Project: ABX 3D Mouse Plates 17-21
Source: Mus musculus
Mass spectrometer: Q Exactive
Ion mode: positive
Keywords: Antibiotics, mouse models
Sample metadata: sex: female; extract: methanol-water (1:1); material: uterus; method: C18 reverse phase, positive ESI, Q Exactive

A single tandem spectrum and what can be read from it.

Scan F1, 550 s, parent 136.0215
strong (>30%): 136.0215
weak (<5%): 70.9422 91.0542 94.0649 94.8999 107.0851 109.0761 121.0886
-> Tentative composition C7H6NS+.
